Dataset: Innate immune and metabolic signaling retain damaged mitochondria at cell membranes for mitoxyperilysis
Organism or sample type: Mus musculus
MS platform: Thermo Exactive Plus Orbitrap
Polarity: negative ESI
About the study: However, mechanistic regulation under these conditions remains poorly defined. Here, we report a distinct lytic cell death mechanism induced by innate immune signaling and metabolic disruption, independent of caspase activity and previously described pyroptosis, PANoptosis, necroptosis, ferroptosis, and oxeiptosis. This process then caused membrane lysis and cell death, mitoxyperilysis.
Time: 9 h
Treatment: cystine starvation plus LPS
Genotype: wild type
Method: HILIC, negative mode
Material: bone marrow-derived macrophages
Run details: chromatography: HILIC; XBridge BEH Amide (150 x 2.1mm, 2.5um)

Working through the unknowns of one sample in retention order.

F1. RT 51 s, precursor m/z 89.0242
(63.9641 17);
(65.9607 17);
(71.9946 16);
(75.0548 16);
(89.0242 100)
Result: Best ion formula, uncertain: C3H5O3-.

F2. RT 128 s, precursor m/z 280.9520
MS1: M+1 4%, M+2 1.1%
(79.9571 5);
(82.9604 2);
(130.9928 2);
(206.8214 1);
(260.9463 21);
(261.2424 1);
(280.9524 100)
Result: Reads as inorganic or metal-containing ion. Estimated probability 0.80.

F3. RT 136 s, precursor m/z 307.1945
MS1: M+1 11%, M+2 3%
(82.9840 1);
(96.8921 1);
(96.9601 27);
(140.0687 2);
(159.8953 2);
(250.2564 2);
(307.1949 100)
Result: Tentative formulas, best first: C15H31O4S- (45% of fragment height).

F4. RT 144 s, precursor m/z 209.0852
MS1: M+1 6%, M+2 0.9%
(82.9393 1);
(96.9601 62) <HO4S->;
(209.0854 100) <C8H17O4S- precursor>
Result: C8H17O4S-; most likely C8H18O4S as [M-H]-. No structure assigned. This scan alone may not settle the call. Estimated probability 0.86.
Candidates for C8H18O4S [M-H]-, with the chance of each: 2-Ethylhexyl sulfate, CCCCC(CC)COS(=O)(=O)O: 0.28; 2-methylheptyl hydrogen sulfate, CCCCCC(C)COS(=O)(=O)O: 0.12; Octyl sulfate, CCCCCCCCOS(=O)(=O)O: 0.06; 2-propylpentyl hydrogen sulfate, CCCC(CCC)COS(=O)(=O)O: 0.04; 4-ethylhexyl hydrogen sulfate, CCC(CC)CCCOS(=O)(=O)O: 0.03; none of these: 0.47

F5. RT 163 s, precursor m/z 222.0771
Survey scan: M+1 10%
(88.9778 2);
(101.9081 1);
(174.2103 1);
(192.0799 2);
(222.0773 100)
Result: C11H12NO4-; most likely C11H13NO4 as [M-H]-. No structure assigned.

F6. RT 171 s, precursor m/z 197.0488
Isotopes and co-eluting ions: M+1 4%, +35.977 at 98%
(51.9246 2);
(69.9492 3);
(79.9570 26);
(96.9601 30) <HO4S->;
(164.9866 7);
(166.1341 3);
(197.0490 100) <C6H13O5S- precursor>
Result: C6H13O5S-; most likely C6H14O5S as [M-H]-. No structure assigned. Class: Organic sulfuric acids and derivatives. Estimated probability 0.71.
Candidates for C6H14O5S [M-H]-, with the chance of each: 2-Butoxyethyl hydrogensulphate, CCCCOCCOS(=O)(=O)O: 0.17; 1-hydroxyhexyl hydrogen sulfate, CCCCCC(O)OS(=O)(=O)O: 0.05; none of these: 0.78

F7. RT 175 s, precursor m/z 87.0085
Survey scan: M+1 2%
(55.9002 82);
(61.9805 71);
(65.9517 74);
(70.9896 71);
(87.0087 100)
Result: Best ion formula, uncertain: C3H3O3-. Some main peaks are unassigned, so the spectrum may be mixed.

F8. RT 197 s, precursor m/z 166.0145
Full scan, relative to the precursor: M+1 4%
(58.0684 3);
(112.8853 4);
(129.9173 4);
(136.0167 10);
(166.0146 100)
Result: C7H4NO4-; most likely C7H5NO4 as [M-H]-. No structure assigned.

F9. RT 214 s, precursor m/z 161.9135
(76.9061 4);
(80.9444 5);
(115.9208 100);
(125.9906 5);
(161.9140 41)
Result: Reads as inorganic or metal-containing ion. Estimated probability 0.65.

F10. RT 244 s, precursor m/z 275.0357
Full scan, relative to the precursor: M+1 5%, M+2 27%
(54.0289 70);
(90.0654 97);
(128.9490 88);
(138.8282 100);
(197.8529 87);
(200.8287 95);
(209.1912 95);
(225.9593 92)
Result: Reads as inorganic or metal-containing ion. Estimated probability 0.65.

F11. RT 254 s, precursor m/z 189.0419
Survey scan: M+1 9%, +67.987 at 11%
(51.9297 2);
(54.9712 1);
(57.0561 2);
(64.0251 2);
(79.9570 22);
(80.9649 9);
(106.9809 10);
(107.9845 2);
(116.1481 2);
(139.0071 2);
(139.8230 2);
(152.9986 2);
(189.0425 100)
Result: C7H10NO3S-; most likely C7H11NO3S as [M-H]-. No structure assigned. The selected precursor is its M+1 isotope peak. Estimated probability 0.93.

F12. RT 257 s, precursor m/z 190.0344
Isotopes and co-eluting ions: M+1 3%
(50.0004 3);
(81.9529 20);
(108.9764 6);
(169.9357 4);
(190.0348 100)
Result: Reads as inorganic or metal-containing ion. Estimated probability 0.65.

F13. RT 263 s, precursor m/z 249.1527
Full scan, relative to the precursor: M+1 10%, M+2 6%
(51.9291 1);
(68.0420 1);
(79.9570 12);
(80.9649 1) <HO3S->;
(123.9515 1);
(142.0460 1);
(152.1927 1);
(152.8804 1);
(185.1978 1);
(186.2161 1);
(215.0690 1);
(244.9975 1);
(249.1530 100) <C12H25O3S- precursor>
Result: C12H25O3S-; most likely C12H26O3S as [M-H]-. No structure assigned. Estimated probability 0.70.
Candidates for C12H26O3S [M-H]-, with the chance of each: 1-dodecanesulfonic acid, CCCCCCCCCCCCS(=O)(=O)O: 0.32; 2-methylundecane-1-sulfonic acid, CCCCCCCCCC(C)CS(=O)(=O)O: 0.06; 2-ethyldecane-1-sulfonic acid, CCCCCCCCC(CC)CS(=O)(=O)O: 0.06; none of these: 0.56

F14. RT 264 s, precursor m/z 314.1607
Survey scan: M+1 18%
(59.0133 100) <C2H3O2->;
(62.9254 13);
(98.9244 12);
(158.1102 14) <C12H14-•>;
(174.8248 14);
(185.1817 15);
(231.9683 14)
Result: Best ion formula, uncertain: C15H24NO6-. Estimated probability 0.68.

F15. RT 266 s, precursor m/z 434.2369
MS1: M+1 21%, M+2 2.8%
(56.0655 1);
(61.9877 1);
(79.9571 14);
(80.9649 3) <HO3S->;
(91.0966 1);
(106.9808 4) <C2H3O3S->;
(113.9925 1);
(124.0073 7) <C2H6NO3S->;
(178.1016 1);
(220.9042 1);
(236.1108 1) <C13H18NOS->;
(285.9106 1);
(322.2696 1);
(345.1715 1);
(434.2373 100) <C24H36NO4S- precursor>
Result: Tentatively the lipid FA 22:6 amide of taurine (C24H37NO4S, [M-H]-). Estimated probability 0.77.
